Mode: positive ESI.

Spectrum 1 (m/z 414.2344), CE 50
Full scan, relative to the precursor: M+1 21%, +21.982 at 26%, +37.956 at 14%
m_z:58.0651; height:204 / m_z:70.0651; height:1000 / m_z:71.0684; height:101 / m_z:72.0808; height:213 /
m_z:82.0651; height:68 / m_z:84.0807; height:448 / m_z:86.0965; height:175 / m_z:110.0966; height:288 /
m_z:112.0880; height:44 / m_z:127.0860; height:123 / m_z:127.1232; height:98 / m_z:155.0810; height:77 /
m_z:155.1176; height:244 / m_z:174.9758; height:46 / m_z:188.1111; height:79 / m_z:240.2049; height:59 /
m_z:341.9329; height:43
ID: [M+H]+ of C18H31N5O6; a weak lead is CC(N)C(=O)NC(C(=O)NCC(=O)N1CCCC1C(=O)NC(C)C(=O)O)C(C)C or something close to it. Likely class: Polypeptides. This scan alone may not settle the call. Retention 6.5 min.
Peak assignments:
- 58.0651 C3H8N+
- 70.0651 C4H8N+
- 72.0808 C4H10N+
- 82.0651 C5H8N+
- 84.0807 C5H10N+
- 86.0965 C5H12N+
- 110.0966 C7H12N+
- 127.0860 C6H11N2O+
- 127.1232 C7H15N2+
- 155.0810 C7H11N2O2+
- 155.1176 C8H15N2O+
Ranked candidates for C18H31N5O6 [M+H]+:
- CC(N)C(=O)NC(C(=O)NCC(=O)N1CCCC1C(=O)NC(C)C(=O)O)C(C)C (0.35)
- CC(NC(=O)C1CCCN1C(=O)CNC(=O)C(C)NC(=O)C(N)C(C)C)C(=O)O (in silico) (0.03)
- none of these (0.62)

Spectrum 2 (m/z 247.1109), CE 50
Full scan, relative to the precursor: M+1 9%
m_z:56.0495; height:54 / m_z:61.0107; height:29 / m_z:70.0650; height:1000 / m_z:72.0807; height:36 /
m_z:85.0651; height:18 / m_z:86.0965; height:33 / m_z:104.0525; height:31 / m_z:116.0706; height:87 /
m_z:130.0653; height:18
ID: [M+H]+ of C10H18N2O3S; probably Methionylproline, CSCCC(N)C(=O)N1CCCC1C(=O)O or a near isomer. Likely class: Carboxylic acids and derivatives. Retention 6.5 min.
Peak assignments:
- 56.0495 C3H6N+
- 70.0650 C4H8N+
- 116.0706 C5H10NO2+
Ranked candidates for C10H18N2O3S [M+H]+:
- Methionylproline, CSCCC(N)C(=O)N1CCCC1C(=O)O (0.73)
- Prolyl-Methionine, CSCCC(NC(=O)C1CCCN1)C(=O)O (0.04)
- none of these (0.23)

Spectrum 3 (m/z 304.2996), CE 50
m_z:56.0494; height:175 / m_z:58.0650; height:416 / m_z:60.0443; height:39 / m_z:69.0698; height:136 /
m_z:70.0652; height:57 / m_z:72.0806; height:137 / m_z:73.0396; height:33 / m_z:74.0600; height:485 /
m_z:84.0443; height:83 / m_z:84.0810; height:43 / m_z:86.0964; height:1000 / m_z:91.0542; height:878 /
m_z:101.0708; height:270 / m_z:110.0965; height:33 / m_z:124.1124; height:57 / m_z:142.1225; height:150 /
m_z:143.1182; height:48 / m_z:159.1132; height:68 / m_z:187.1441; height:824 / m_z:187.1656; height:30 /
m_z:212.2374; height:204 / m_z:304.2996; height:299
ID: [M]+ of C21H38N; probably Benzododecinium, CCCCCCCCCCCC[N+](C)(C)Cc1ccccc1 or a near isomer. Likely class: Benzene and substituted derivatives. The spectrum may be mixed. Retention 6.5 min.
Peak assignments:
- 56.0494 C3H6N+
- 58.0650 C3H8N+
- 69.0698 C5H9+
- 70.0652 C4H8N+
- 72.0806 C4H10N+
- 84.0810 C5H10N+
- 86.0964 C5H12N+
- 91.0542 C7H7+
- 124.1124 C8H14N+
- 212.2374 C14H30N+ (C7H8 lost)
- 304.2996 precursor
Ranked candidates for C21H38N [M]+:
- Benzododecinium, CCCCCCCCCCCC[N+](C)(C)Cc1ccccc1 (0.74)
- none of these (0.26)

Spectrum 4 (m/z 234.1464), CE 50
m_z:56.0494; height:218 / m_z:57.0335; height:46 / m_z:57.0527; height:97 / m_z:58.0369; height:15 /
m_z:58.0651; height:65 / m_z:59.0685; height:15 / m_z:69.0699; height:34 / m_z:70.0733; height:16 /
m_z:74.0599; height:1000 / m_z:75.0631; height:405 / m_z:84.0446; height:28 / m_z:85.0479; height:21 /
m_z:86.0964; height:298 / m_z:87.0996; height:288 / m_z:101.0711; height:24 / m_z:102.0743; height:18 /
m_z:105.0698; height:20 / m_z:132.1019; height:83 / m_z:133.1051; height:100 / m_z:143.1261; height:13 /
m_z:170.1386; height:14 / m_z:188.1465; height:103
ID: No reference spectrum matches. No confident formula. Fragments with one fitting formula: 132.1019 C6H14NO2+, 86.0964 C5H12N+, 74.0599 C3H8NO+, 58.0651 C3H8N+, 56.0494 C3H6N+. The spectrum may be mixed. Retention 6.5 min.

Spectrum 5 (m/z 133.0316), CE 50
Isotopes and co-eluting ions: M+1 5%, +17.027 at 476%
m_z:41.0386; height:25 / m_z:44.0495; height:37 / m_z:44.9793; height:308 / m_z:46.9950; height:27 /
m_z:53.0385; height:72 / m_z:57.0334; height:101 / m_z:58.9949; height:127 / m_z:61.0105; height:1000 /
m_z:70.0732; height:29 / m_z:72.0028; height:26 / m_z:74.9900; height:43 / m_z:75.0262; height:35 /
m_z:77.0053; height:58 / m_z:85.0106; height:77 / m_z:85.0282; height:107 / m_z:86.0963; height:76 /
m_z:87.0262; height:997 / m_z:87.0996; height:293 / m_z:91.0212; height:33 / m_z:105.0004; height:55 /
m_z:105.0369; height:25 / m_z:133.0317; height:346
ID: Ion C5H9O2S+, likely [M+H]+ of C5H8O2S; structure open. Retention 6.5 min.
Peak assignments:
- 44.9793 CHS+ (C4H8O2 lost)
- 53.0385 C4H5+ (CH4O2S lost)
- 57.0334 C3H5O+ (C2H4OS lost)
- 58.9949 C2H3S+ (C3H6O2 lost)
- 61.0105 C2H5S+ (C3H4O2 lost)
- 74.9900 C2H3OS+ (C3H6O lost)
- 77.0053 C2H5OS+ (C3H4O lost)
- 85.0106 C4H5S+ (CH4O2 lost)
- 85.0282 C4H5O2+ (CH4S lost)
- 87.0262 C4H7S+ (CH2O2 lost)
- 105.0004 C3H5O2S+ (C2H4 lost)
- 133.0317 precursor
Ranked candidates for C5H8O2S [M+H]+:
- 3-methylsulfanyloxolan-2-one, CSC1CCOC1=O (0.19)
- none of these (0.81)

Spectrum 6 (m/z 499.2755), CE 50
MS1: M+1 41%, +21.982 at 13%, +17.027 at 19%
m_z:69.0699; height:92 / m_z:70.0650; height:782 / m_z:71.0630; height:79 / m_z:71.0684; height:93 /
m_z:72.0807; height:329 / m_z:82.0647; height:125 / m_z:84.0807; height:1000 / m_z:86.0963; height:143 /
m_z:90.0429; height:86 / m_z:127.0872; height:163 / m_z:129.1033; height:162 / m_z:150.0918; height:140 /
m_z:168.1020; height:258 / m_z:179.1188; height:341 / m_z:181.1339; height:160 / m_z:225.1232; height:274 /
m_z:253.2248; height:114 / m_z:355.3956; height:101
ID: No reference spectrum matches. No confident formula. Fragments with one fitting formula: 168.1020 C9H14NO2+, 86.0963 C5H12N+, 84.0807 C5H10N+, 82.0647 C5H8N+, 72.0807 C4H10N+, 70.0650 C4H8N+, 69.0699 C5H9+. Retention 6.6 min.

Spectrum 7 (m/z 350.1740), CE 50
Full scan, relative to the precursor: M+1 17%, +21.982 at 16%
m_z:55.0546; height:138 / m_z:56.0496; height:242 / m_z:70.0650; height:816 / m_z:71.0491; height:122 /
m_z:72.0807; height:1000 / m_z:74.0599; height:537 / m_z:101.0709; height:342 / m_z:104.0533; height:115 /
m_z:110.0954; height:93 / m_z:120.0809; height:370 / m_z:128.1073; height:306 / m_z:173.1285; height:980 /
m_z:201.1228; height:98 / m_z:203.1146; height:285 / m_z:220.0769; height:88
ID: [M+H]+ of C14H27N3O5S; a weak lead is Thr-Val-Met, CSCCC(NC(=O)C(NC(=O)C(N)C(C)O)C(C)C)C(=O)O or something close to it. Likely class: Carboxylic acids and derivatives. Retention 6.6 min.
Peak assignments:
- 55.0546 C4H7+
- 56.0496 C3H6N+
- 70.0650 C4H8N+
- 71.0491 C4H7O+
- 72.0807 C4H10N+
- 74.0599 C3H8NO+
- 101.0709 C4H9N2O+
- 104.0533 C4H10NS+
- 110.0954 C7H12N+
- 120.0809 C8H10N+
- 128.1073 C7H14NO+
- 173.1285 C8H17N2O2+
- 201.1228 C9H17N2O3+
Ranked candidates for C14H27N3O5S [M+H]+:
- Thr-Val-Met, CSCCC(NC(=O)C(NC(=O)C(N)C(C)O)C(C)C)C(=O)O (0.63)
- Val-Thr-Met, CSCCC(NC(=O)C(NC(=O)C(N)C(C)C)C(C)O)C(=O)O (0.05)
- none of these (0.32)

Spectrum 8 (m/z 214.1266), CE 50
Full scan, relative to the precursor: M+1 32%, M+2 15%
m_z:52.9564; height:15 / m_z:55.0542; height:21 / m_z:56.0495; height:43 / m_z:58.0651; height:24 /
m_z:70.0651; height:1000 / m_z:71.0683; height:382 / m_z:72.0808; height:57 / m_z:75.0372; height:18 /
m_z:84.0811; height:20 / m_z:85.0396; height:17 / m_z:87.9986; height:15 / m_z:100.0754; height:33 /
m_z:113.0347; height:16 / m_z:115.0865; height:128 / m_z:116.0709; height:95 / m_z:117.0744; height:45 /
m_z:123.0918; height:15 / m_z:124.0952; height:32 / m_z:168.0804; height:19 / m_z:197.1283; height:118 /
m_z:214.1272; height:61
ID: [M+H]+ of C10H16N2O3; a weak lead is Pro-Pro, O=C(O)C1CCCN1C(=O)C1CCCN1 or something close to it. Likely class: Carboxylic acids and derivatives. The selected precursor is its M+1 isotope peak. Retention 6.6 min.

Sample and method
Organism: Escherichia coli
Instrument: Thermo Orbitrap Exploris 240
This injection: dose: 4x MIC; time: 0 h; strain: clinical isolate; material: culture supernatant
Study: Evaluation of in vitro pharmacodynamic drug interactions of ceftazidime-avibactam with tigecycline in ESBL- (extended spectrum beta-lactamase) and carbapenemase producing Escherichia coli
